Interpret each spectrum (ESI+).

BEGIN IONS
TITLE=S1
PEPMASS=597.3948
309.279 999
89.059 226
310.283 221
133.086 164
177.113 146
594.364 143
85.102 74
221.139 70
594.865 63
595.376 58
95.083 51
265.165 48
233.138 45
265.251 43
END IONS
Fragments with one fitting formula: 133.086 C6H13O3+, 89.059 C4H9O2+. Elutes at 7.0 min.

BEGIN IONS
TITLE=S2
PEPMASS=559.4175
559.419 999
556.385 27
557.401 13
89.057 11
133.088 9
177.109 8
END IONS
Ion formula probably C29H60NaO8+. A better scan would help confirm this. Elutes at 7.2 min.

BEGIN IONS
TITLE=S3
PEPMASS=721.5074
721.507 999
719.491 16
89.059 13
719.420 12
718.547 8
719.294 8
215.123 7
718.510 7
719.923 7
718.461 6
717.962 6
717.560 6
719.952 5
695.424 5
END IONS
Ion formula probably C36H74NaO12+. Another ion of the same compound would help confirm this. Elutes at 6.8 min.

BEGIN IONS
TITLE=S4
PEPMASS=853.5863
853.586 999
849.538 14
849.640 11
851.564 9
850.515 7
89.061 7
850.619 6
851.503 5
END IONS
Ion formula probably C42H86NaO15+. Another ion of the same compound would help confirm this. Elutes at 6.8 min.

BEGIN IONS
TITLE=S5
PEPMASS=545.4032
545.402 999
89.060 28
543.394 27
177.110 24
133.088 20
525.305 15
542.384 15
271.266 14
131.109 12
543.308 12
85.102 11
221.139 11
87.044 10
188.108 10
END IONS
Ion formula probably C30H57O8+. A better scan would help confirm this. Elutes at 6.7 min.

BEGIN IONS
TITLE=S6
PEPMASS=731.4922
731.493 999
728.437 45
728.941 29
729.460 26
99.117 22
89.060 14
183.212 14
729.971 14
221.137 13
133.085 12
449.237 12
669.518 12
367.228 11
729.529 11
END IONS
Fragments with one fitting formula: 99.117 C7H15+, 89.060 C4H9O2+. Elutes at 7.2 min.

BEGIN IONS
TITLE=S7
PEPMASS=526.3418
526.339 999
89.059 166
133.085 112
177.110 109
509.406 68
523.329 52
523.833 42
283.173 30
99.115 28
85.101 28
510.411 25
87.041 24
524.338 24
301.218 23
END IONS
Fragments with one fitting formula: 89.059 C4H9O2+, 85.101 C6H13+. Elutes at 6.8 min.

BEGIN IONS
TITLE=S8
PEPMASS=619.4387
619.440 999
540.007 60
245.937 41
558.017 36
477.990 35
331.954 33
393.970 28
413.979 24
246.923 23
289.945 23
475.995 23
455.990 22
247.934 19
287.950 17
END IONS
The ion is C31H64NaO10+. Another ion of the same compound would help confirm this. Elutes at 6.6 min.

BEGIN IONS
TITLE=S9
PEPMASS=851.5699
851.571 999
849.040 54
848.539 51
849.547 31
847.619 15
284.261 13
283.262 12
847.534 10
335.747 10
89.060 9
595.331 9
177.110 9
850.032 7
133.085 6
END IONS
Ion formula probably C42H84NaO15+. Another ion of the same compound would help confirm this. Elutes at 7.2 min.

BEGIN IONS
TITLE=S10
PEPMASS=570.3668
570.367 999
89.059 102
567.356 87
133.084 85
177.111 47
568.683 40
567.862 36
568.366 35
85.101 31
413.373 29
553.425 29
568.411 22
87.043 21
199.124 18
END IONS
Fragments with one fitting formula: 89.059 C4H9O2+, 85.101 C6H13+. Elutes at 6.7 min.

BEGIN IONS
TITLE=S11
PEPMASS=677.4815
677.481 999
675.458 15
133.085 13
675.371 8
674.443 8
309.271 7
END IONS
Ion formula probably C34H70NaO11+. Another ion of the same compound would help confirm this. Elutes at 6.9 min.

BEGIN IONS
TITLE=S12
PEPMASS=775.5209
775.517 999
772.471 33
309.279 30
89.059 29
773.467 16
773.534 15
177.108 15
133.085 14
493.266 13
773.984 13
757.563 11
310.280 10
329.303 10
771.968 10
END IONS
Fragments with one fitting formula: 89.059 C4H9O2+. Elutes at 7.2 min.

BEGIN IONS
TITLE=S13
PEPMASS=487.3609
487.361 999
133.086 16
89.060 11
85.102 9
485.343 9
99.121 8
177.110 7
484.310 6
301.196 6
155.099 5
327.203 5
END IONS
Ion formula probably C25H52NaO7+. A better scan would help confirm this. Elutes at 6.7 min.

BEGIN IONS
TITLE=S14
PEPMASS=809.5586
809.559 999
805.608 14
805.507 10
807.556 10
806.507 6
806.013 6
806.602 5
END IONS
Ion formula probably C43H83KN2O7P+. Another ion of the same compound would help confirm this. Elutes at 6.9 min.

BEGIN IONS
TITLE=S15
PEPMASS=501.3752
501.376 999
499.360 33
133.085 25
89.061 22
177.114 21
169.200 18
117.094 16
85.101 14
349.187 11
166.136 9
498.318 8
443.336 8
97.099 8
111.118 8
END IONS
Ion formula probably C26H54NaO7+. A better scan would help confirm this. Elutes at 6.7 min.

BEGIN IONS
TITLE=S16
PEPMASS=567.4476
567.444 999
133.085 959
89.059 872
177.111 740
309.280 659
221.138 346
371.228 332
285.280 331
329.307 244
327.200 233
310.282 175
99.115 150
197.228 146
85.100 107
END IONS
Ion C30H63O9+, likely [M+H]+ of C30H62O9; structure open. A better scan would help confirm this. (p = 0.77). Elutes at 7.1 min.
Possible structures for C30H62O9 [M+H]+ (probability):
- 32% CCCCCCCCCCCCCCOCCOCCOCCOCCOCCOCCOCCOCCO
- 68% not listed
Assigned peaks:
- 89.059 C4H9O2+
- 133.085 C6H13O3+
- 221.138 C10H21O5+
- 327.200 C14H31O8+
- 371.228 C16H35O9+
- 567.444 precursor

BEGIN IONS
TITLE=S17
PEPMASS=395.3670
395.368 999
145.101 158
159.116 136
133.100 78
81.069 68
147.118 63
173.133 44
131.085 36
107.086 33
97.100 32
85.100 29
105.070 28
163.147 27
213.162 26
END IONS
The ion is C29H47+. A better scan would help confirm this. (p = 0.93). Elutes at 6.9 min.
Assigned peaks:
- 81.069 C6H9+
- 97.100 C7H13+
- 105.070 C8H9+
- 107.086 C8H11+
- 131.085 C10H11+
- 133.100 C10H13+
- 145.101 C11H13+
- 159.116 C12H15+
- 173.133 C13H17+
- 395.368 precursor

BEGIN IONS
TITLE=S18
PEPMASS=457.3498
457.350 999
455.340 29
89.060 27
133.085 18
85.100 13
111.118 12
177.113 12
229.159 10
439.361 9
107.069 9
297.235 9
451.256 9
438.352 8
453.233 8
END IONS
Fragments with one fitting formula: 107.069 C4H11O3+, 89.060 C4H9O2+. Elutes at 6.7 min.

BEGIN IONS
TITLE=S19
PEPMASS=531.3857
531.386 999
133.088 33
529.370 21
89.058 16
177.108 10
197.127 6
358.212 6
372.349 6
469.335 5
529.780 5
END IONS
Ion formula probably C27H56NaO8+. A better scan would help confirm this. Elutes at 6.6 min.

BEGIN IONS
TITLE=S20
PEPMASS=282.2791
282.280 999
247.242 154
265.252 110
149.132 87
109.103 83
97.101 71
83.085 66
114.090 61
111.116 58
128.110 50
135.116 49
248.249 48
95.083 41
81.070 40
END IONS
Neutral losses: NH3 to 265.252, H2O + NH3 to 247.242. Candidate ion formulas, none certain: C18H36NO+ (56% of fragment height). If right, neutral C18H35NO, [M+H]+. Assuming C18H36NO+: fragments: 265.252 C18H33O+, 247.242 C18H31+, 149.132 C11H17+, 135.116 C10H15+, 114.090 C6H12NO+, 111.116 C8H15+, 97.101 C7H13+, 83.085 C6H11+, 81.070 C6H9+. Elutes at 7.0 min.

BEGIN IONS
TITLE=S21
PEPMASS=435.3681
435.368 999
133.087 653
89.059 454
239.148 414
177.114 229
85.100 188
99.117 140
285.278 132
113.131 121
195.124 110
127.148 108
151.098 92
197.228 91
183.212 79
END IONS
Ion C24H51O6+, likely [M+H]+ of C24H50O6; structure open. A better scan would help confirm this. (p = 0.81). Elutes at 7.1 min.
Possible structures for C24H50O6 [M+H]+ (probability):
- 31% CCCCCCCCCCCCCCOCCOCCOCCOCCOCCO
- 14% CCCCCCCCOCCOCCOCCOCCOCCOCCCCCC
- 55% not listed
Assigned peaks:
- 99.117 C7H15+
- 127.148 C9H19+
- 239.148 C10H23O6+
- 285.278 C18H37O2+
- 435.368 precursor

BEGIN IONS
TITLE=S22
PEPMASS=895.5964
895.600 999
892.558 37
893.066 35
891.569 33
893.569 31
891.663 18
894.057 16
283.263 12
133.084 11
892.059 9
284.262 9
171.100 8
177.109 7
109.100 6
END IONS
Ion formula probably C44H88NaO16+. Another ion of the same compound would help confirm this. Elutes at 7.2 min.

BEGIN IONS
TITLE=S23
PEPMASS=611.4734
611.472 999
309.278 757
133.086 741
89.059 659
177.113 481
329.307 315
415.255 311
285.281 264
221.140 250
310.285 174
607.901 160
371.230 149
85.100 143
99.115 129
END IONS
Ion formula probably C32H67O10+. A better scan would help confirm this. Elutes at 7.1 min.

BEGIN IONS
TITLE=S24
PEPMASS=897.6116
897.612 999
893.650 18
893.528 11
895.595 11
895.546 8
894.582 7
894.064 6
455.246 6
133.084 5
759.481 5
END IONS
Ion formula probably C44H90NaO16+. Another ion of the same compound would help confirm this. Elutes at 6.8 min.

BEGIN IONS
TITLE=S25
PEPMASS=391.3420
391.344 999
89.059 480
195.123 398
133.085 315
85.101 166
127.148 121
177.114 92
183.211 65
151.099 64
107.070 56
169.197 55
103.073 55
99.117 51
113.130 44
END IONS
Fragments with one fitting formula: 127.148 C9H19+, 107.070 C4H11O3+, 99.117 C7H15+, 89.059 C4H9O2+, 85.101 C6H13+. Elutes at 7.1 min.

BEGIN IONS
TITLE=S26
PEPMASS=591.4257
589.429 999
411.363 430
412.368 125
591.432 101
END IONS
Ion C35H59O7+, likely [M+H]+ of C35H58O7; structure open. Some main peaks are unassigned, so the spectrum may be mixed. Elutes at 7.0 min.

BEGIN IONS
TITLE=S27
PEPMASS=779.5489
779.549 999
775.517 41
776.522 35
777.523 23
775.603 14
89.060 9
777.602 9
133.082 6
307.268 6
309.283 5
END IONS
Ion formula probably C39H80NaO13+. Another ion of the same compound would help confirm this. Elutes at 7.1 min.

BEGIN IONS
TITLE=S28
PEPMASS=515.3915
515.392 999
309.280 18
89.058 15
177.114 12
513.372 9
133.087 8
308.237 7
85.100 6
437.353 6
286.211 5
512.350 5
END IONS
Ion formula probably C27H56NaO7+. A better scan would help confirm this. Elutes at 7.3 min.

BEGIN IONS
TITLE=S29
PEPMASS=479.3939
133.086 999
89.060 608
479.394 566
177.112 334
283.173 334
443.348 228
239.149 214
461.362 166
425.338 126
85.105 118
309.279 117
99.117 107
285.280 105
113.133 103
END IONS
Ion C26H55O7+, likely [M+H]+ of C26H54O7; structure open. A better scan would help confirm this. (p = 0.74). Elutes at 7.1 min.
Possible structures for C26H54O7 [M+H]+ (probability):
- 28% 3,6,9,12,15,18-Hexaoxadotriacontan-1-ol, CCCCCCCCCCCCCCOCCOCCOCCOCCOCCOCCO
- 3% CCCCCCCCCCOCCOCCOCCOCCOCCOCCCCCCO
- 69% not listed
Assigned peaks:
- 99.117 C7H15+
- 113.133 C8H17+
- 239.149 C10H23O6+
- 479.394 precursor
